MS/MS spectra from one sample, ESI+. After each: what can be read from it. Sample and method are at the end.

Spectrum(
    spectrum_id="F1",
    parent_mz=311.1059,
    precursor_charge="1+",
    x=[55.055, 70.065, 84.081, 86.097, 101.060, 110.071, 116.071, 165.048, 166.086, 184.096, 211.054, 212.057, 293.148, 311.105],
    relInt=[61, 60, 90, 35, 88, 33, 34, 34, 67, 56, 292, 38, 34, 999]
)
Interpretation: Formula candidates: C14H19N2O4S+, score 0.38. Neutral losses: C6H10O4 to 165.048. Fragments with one fitting formula: 116.071 C5H10NO2+, 110.071 C5H8N3+, 101.060 C5H9O2+, 86.097 C5H12N+, 84.081 C5H10N+, 70.065 C4H8N+, 55.055 C4H7+. Often a marker: 84.081 (lysine or pipecolate immonium), 70.065 (proline immonium); isomers are possible. RT 1.8 min.

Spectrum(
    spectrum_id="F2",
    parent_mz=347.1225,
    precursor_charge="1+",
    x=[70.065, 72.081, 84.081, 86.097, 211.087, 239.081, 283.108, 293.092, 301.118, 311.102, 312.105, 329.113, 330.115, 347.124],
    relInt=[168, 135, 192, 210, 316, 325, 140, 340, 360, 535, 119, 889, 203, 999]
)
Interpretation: Tentative composition C17H19N2O6+. RT 1.8 min.
Fragment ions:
- 347.124: C17H19N2O6+ precursor
- 329.113: C17H17N2O5+ loss of H2O
- 311.102: C17H15N2O4+ loss of 2 H2O
- 301.118: C16H17N2O4+ loss of CH2O2
- 293.092: C17H13N2O3+ loss of 3 H2O
- 283.108: C16H15N2O3+ loss of CH2O2 + H2O
- 239.081: C14H11N2O2+
- 211.087: C13H11N2O+
- 86.097: C5H12N+
- 84.081: C5H10N+
- 72.081: C4H10N+
- 70.065: C4H8N+
Structure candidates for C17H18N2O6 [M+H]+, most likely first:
- O=C(O)c1cc2c([nH]c3ccccc32)c(C(O)CC(O)C(O)CO)n1 (in silico) 0.11
- something else 0.89

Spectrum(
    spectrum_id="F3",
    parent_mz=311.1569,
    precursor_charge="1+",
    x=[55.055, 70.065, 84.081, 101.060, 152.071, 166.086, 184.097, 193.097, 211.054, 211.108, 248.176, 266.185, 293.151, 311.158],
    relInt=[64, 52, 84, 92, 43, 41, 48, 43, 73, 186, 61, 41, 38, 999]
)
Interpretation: Fragments with one fitting formula: 101.060 C5H9O2+, 84.081 C5H10N+, 70.065 C4H8N+, 55.055 C4H7+. Often a marker: 84.081 (lysine or pipecolate immonium), 70.065 (proline immonium); isomers are possible. RT 1.8 min.

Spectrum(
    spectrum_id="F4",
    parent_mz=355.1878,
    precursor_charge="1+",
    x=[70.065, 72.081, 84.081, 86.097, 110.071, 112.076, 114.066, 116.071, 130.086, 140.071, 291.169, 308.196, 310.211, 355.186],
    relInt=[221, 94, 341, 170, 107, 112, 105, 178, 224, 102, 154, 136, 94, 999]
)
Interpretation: Fragments with one fitting formula: 140.071 C7H10NO2+, 130.086 C6H12NO2+, 116.071 C5H10NO2+, 86.097 C5H12N+, 84.081 C5H10N+, 72.081 C4H10N+, 70.065 C4H8N+. Often a marker: 86.097 (leucine or isoleucine immonium), 84.081 (lysine or pipecolate immonium), 70.065 (proline immonium); isomers are possible. RT 1.8 min.

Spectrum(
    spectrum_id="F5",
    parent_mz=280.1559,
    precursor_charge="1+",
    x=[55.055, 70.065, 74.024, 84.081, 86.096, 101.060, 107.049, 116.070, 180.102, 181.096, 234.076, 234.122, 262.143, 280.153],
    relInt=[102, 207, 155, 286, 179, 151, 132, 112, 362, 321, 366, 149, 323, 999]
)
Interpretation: Tentative composition C15H22NO4+. A better scan would help confirm this. RT 1.8 min.
Fragment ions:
- 280.153: C15H22NO4+ precursor
- 262.143: C15H20NO3+ loss of H2O
- 180.102: C10H14NO2+
- 116.070: C5H10NO2+
- 107.049: C7H7O+
- 101.060: C5H9O2+
- 86.096: C5H12N+
- 84.081: C5H10N+
- 74.024: C2H4NO2+
- 70.065: C4H8N+
- 55.055: C4H7+
Structure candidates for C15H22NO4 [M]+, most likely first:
- Feruloylcholine, COc1cc(C=CC(=O)OCC[N+](C)(C)C)ccc1O 0.47
- COc1ccc(C=CC(=O)OCC[N+](C)(C)C)cc1O 0.03
- something else 0.50

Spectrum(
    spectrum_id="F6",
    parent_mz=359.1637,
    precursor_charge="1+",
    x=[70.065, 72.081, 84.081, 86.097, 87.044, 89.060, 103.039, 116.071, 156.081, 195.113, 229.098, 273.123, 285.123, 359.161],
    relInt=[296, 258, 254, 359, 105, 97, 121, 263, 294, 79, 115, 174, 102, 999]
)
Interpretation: Formula candidates: C16H27N2O5S+, score 0.33. Fragments with one fitting formula: 156.081 C11H10N+, 116.071 C5H10NO2+, 103.039 C4H7O3+, 89.060 C4H9O2+, 87.044 C4H7O2+, 86.097 C5H12N+, 84.081 C5H10N+, 72.081 C4H10N+, 70.065 C4H8N+. Often a marker: 89.060 (polyethylene glycol unit), 86.097 (leucine or isoleucine immonium), 84.081 (lysine or pipecolate immonium); isomers are possible. RT 1.9 min.

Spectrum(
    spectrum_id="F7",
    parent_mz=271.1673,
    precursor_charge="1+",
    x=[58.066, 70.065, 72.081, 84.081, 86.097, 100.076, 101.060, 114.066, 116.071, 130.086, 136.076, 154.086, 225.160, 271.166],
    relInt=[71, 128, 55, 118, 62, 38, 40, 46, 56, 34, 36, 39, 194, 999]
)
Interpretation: Fragments with one fitting formula: 136.076 C8H10NO+, 101.060 C5H9O2+, 100.076 C5H10NO+, 86.097 C5H12N+, 84.081 C5H10N+, 72.081 C4H10N+, 70.065 C4H8N+, 58.066 C3H8N+. Often a marker: 136.076 (tyrosine immonium), 86.097 (leucine or isoleucine immonium), 84.081 (lysine or pipecolate immonium); isomers are possible. RT 1.9 min.

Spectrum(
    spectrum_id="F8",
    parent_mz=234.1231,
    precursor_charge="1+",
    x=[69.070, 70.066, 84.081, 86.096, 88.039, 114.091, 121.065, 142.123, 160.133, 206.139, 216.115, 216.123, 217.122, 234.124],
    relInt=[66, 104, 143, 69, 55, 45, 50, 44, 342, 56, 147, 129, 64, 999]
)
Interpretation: Tentative composition C12H16N3O2+. A better scan would help confirm this. RT 1.9 min.

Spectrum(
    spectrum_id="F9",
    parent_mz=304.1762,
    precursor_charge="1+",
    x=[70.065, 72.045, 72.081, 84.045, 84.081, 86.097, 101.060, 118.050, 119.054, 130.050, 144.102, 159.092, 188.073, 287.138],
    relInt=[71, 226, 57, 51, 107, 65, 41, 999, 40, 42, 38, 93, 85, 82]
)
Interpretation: Tentative composition C14H26NO6+. RT 1.9 min.
Fragment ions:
- 130.050: C5H8NO3+
- 118.050: C4H8NO3+
- 101.060: C5H9O2+
- 86.097: C5H12N+
- 84.081: C5H10N+
- 84.045: C4H6NO+
- 72.081: C4H10N+
- 72.045: C3H6NO+
- 70.065: C4H8N+
Structure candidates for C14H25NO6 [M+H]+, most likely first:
- CC(C)(C)OC(=O)CN(CC(=O)O)CC(=O)OC(C)(C)C 0.22
- something else 0.78

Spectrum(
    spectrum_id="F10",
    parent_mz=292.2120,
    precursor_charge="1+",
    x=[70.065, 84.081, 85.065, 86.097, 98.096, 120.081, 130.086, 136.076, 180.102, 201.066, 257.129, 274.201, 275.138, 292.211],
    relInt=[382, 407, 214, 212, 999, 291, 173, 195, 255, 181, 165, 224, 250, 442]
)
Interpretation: Tentative composition C14H30NO5+. This ion alone may not settle the call. RT 1.9 min.
Fragment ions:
- 292.211: C14H30NO5+ precursor
- 274.201: C14H28NO4+ loss of H2O
- 136.076: C8H10NO+
- 130.086: C6H12NO2+
- 120.081: C8H10N+
- 98.096: C6H12N+
- 86.097: C5H12N+
- 85.065: C5H9O+
- 84.081: C5H10N+
- 70.065: C4H8N+

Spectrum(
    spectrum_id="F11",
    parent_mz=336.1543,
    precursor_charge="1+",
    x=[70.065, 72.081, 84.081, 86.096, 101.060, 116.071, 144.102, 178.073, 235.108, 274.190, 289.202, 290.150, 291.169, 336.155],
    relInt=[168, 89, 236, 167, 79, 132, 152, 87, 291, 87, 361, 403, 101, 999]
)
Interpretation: Tentative composition C16H22N3O5+. A better scan would help confirm this. RT 1.9 min.
Fragment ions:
- 336.155: C16H22N3O5+ precursor
- 290.150: C15H20N3O3+ loss of CH2O2
- 235.108: C12H15N2O3+
- 178.073: C9H10N2O2+•
- 144.102: C7H14NO2+
- 116.071: C5H10NO2+
- 101.060: C5H9O2+
- 86.096: C5H12N+
- 84.081: C5H10N+
- 72.081: C4H10N+
- 70.065: C4H8N+

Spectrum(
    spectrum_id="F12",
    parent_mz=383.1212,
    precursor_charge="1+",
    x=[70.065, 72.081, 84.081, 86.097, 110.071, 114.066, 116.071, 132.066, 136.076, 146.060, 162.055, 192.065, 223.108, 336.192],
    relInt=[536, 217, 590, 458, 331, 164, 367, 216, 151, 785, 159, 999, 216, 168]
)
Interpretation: Possibly a dimer of the ion at 192.065. Fragments with one fitting formula: 132.066 C5H10NO3+, 116.071 C5H10NO2+, 86.097 C5H12N+, 84.081 C5H10N+, 72.081 C4H10N+, 70.065 C4H8N+. Often a marker: 86.097 (leucine or isoleucine immonium), 84.081 (lysine or pipecolate immonium), 70.065 (proline immonium); isomers are possible. RT 2.0 min.

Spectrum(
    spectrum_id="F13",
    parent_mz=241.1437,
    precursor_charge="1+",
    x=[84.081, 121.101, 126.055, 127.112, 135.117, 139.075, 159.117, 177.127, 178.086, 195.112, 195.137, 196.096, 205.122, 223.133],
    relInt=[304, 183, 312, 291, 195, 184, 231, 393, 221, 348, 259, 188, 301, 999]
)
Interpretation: Neutral losses: H2O to 223.133, 2 H2O to 205.122, CH2O2 + H2O to 177.127. Fragments with one fitting formula: 135.117 C10H15+, 127.112 C8H15O+, 84.081 C5H10N+. Often a marker: 84.081 (lysine or pipecolate immonium); isomers are possible. RT 2.0 min.

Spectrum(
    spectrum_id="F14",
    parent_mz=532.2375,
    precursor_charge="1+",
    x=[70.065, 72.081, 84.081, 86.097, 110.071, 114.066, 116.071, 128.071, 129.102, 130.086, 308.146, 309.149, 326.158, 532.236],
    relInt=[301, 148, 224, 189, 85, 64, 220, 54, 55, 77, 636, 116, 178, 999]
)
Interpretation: Fragments with one fitting formula: 128.071 C6H10NO2+, 116.071 C5H10NO2+, 114.066 C4H8N3O+, 86.097 C5H12N+, 84.081 C5H10N+, 72.081 C4H10N+, 70.065 C4H8N+. Often a marker: 86.097 (leucine or isoleucine immonium), 84.081 (lysine or pipecolate immonium), 70.065 (proline immonium); isomers are possible. RT 2.0 min.

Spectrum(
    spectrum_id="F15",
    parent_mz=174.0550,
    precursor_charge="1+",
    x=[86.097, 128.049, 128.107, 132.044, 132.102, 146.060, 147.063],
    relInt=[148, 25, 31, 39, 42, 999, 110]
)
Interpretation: Ion C10H8NO2+, likely [M+H]+ of C10H7NO2; structure open. RT 2.0 min.
Fragment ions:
- 146.060: C9H8NO+ loss of CO
Structure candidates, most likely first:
- N-Phenylmaleimide, O=C1C=CC(=O)N1c1ccccc1 as [M+H]+ 0.09
- (2-oxo-2,3-dihydro-1H-indol-3-yl)acetic acid, O=C(O)CC1C(O)=Nc2ccccc21 as [M+H-H2O]+ 0.06
- something else 0.85

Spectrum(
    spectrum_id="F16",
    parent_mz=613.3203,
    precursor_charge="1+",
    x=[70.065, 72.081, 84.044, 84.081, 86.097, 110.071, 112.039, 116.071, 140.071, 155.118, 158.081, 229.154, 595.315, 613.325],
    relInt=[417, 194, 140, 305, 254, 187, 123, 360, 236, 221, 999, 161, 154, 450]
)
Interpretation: Fragments with one fitting formula: 158.081 C7H12NO3+, 140.071 C7H10NO2+, 116.071 C5H10NO2+, 112.039 C5H6NO2+, 86.097 C5H12N+, 84.081 C5H10N+, 84.044 C4H6NO+, 72.081 C4H10N+, 70.065 C4H8N+. Often a marker: 84.081 (lysine or pipecolate immonium), 70.065 (proline immonium); isomers are possible. RT 2.0 min.

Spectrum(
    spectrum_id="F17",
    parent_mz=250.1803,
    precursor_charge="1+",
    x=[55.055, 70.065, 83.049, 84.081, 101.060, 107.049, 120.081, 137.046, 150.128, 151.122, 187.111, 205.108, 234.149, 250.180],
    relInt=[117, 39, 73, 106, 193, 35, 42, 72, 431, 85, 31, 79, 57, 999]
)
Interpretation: Tentative composition C15H24NO2+. RT 2.1 min.
Fragment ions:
- 250.180: C15H24NO2+ precursor
- 234.149: C14H20NO2+ loss of CH4
- 187.111: C13H15O+ loss of C2H9NO
- 150.128: C10H16N+
- 120.081: C8H10N+
- 107.049: C7H7O+
- 101.060: C5H9O2+
- 84.081: C5H10N+
- 83.049: C5H7O+
- 70.065: C4H8N+
- 55.055: C4H7+

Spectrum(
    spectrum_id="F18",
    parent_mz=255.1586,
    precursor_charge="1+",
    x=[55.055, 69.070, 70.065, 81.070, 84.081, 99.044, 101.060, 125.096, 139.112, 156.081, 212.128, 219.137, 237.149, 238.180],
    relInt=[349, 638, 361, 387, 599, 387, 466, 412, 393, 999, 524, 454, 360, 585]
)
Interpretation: Neutral losses: H2O to 237.149, 2 H2O to 219.137. Fragments with one fitting formula: 156.081 C11H10N+, 125.096 C8H13O+, 101.060 C5H9O2+, 84.081 C5H10N+, 81.070 C6H9+, 70.065 C4H8N+, 69.070 C5H9+, 55.055 C4H7+. Often a marker: 84.081 (lysine or pipecolate immonium), 70.065 (proline immonium); isomers are possible. RT 2.1 min.

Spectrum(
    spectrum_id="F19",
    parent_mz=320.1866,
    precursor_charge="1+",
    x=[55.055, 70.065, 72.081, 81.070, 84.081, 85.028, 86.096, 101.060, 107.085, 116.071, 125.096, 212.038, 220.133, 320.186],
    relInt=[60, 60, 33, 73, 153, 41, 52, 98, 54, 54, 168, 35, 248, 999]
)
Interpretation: Tentative composition C18H26NO4+. RT 2.1 min.
Fragment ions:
- 320.186: C18H26NO4+ precursor
- 220.133: C13H18NO2+
- 125.096: C8H13O+
- 116.071: C5H10NO2+
- 107.085: C8H11+
- 101.060: C5H9O2+
- 86.096: C5H12N+
- 85.028: C4H5O2+
- 84.081: C5H10N+
- 81.070: C6H9+
- 72.081: C4H10N+
- 70.065: C4H8N+
- 55.055: C4H7+

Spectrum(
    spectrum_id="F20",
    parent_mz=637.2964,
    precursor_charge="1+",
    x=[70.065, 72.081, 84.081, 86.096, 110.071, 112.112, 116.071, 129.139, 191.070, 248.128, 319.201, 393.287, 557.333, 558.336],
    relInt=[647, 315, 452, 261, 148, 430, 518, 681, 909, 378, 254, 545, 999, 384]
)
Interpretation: Fragments with one fitting formula: 129.139 C7H17N2+, 116.071 C5H10NO2+, 112.112 C7H14N+, 86.096 C5H12N+, 84.081 C5H10N+, 72.081 C4H10N+, 70.065 C4H8N+. Often a marker: 86.096 (leucine or isoleucine immonium), 84.081 (lysine or pipecolate immonium), 70.065 (proline immonium); isomers are possible. RT 2.1 min.

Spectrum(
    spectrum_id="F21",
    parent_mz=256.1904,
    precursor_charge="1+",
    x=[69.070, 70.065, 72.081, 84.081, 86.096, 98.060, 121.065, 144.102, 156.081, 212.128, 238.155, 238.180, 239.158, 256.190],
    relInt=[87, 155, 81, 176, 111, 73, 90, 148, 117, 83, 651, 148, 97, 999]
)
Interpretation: Tentative composition C14H26NO3+. RT 2.1 min.
Fragment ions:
- 256.190: C14H26NO3+ precursor
- 238.180: C14H24NO2+ loss of H2O
- 212.128: C11H18NO3+ loss of C3H8
- 144.102: C7H14NO2+
- 121.065: C8H9O+
- 98.060: C5H8NO+
- 86.096: C5H12N+
- 84.081: C5H10N+
- 72.081: C4H10N+
- 70.065: C4H8N+
- 69.070: C5H9+

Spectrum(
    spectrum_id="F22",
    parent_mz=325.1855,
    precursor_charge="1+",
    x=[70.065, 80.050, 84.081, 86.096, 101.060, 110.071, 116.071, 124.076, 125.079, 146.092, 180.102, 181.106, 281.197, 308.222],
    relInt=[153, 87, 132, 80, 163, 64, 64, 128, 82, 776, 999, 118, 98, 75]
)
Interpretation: Formula candidates: C15H25N4O4+, score 0.23. Fragments with one fitting formula: 116.071 C5H10NO2+, 101.060 C5H9O2+, 86.096 C5H12N+, 84.081 C5H10N+, 80.050 C5H6N+, 70.065 C4H8N+. Often a marker: 70.065 (proline immonium); isomers are possible. RT 2.1 min.

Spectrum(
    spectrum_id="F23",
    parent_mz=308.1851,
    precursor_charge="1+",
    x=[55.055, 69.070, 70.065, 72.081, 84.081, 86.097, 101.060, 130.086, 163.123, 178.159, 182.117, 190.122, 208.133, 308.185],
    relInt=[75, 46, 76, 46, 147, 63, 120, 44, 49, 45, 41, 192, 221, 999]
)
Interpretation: Ion C17H26NO4+, likely [M+H]+ of C17H25NO4; structure open. RT 2.1 min.
Fragment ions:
- 308.185: C17H26NO4+ precursor
- 208.133: C12H18NO2+
- 190.122: C12H16NO+
- 182.117: C10H16NO2+
- 178.159: C12H20N+
- 130.086: C6H12NO2+
- 101.060: C5H9O2+
- 86.097: C5H12N+
- 84.081: C5H10N+
- 72.081: C4H10N+
- 70.065: C4H8N+
- 69.070: C5H9+
- 55.055: C4H7+

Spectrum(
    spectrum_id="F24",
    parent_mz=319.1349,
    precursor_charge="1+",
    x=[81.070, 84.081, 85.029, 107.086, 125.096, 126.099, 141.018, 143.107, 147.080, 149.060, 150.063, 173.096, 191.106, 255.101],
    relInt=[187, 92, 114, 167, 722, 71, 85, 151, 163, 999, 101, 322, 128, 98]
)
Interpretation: Fragments with one fitting formula: 107.086 C8H11+, 85.029 C4H5O2+, 84.081 C5H10N+, 81.070 C6H9+. RT 2.1 min.

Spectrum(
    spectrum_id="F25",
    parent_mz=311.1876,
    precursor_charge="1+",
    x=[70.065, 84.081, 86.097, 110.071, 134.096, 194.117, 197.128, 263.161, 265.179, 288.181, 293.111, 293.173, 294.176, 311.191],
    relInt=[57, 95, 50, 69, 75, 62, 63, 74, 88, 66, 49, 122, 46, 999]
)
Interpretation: Fragments with one fitting formula: 134.096 C9H12N+, 86.097 C5H12N+, 84.081 C5H10N+, 70.065 C4H8N+. Often a marker: 86.097 (leucine or isoleucine immonium), 84.081 (lysine or pipecolate immonium), 70.065 (proline immonium); isomers are possible. RT 2.1 min.

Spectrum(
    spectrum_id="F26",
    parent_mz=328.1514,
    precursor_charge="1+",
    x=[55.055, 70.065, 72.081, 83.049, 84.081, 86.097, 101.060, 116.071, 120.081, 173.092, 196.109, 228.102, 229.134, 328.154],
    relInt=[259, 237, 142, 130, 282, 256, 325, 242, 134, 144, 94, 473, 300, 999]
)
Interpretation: Neutral losses: C5H8O4 to 196.109. Fragments with one fitting formula: 120.081 C8H10N+, 116.071 C5H10NO2+, 101.060 C5H9O2+, 86.097 C5H12N+, 84.081 C5H10N+, 83.049 C5H7O+, 72.081 C4H10N+, 70.065 C4H8N+, 55.055 C4H7+. Often a marker: 120.081 (phenylalanine immonium), 86.097 (leucine or isoleucine immonium), 84.081 (lysine or pipecolate immonium); isomers are possible. RT 2.1 min.

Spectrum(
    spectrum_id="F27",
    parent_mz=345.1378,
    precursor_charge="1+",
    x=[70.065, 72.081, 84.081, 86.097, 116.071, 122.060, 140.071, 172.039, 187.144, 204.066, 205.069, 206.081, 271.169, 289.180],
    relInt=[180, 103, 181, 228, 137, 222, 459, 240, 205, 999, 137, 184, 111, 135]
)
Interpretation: Fragments with one fitting formula: 116.071 C5H10NO2+, 86.097 C5H12N+, 84.081 C5H10N+, 72.081 C4H10N+, 70.065 C4H8N+. Often a marker: 86.097 (leucine or isoleucine immonium), 84.081 (lysine or pipecolate immonium), 70.065 (proline immonium); isomers are possible. RT 2.1 min.

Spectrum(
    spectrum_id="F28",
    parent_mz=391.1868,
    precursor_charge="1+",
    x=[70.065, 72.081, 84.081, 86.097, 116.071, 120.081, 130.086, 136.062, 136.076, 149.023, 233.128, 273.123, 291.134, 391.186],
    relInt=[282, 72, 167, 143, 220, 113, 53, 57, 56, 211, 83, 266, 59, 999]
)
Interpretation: Formula candidates: C20H27N2O6+, score 0.19. Fragments with one fitting formula: 136.076 C8H10NO+, 120.081 C8H10N+, 116.071 C5H10NO2+, 86.097 C5H12N+, 84.081 C5H10N+, 72.081 C4H10N+, 70.065 C4H8N+. Often a marker: 136.076 (tyrosine immonium), 120.081 (phenylalanine immonium), 86.097 (leucine or isoleucine immonium); isomers are possible. RT 2.1 min.

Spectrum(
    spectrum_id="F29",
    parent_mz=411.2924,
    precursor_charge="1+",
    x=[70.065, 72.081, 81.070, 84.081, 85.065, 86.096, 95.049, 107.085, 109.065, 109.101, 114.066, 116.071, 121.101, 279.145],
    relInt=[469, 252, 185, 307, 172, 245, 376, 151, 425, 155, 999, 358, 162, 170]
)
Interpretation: Fragments with one fitting formula: 116.071 C5H10NO2+, 109.101 C8H13+, 107.085 C8H11+, 86.096 C5H12N+, 85.065 C5H9O+, 84.081 C5H10N+, 81.070 C6H9+, 72.081 C4H10N+, 70.065 C4H8N+. Often a marker: 86.096 (leucine or isoleucine immonium), 84.081 (lysine or pipecolate immonium), 70.065 (proline immonium); isomers are possible. RT 2.2 min.

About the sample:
Sample origin: Mus musculus
MS platform: Q Exactive
Study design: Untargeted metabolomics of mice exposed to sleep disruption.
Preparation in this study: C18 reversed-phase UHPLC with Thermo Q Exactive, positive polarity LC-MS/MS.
Strain: C57BL/6N
Method: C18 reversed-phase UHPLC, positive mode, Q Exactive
Treatment: sleep disruption (group not specified)
Project: ONR MouseStudy
Repository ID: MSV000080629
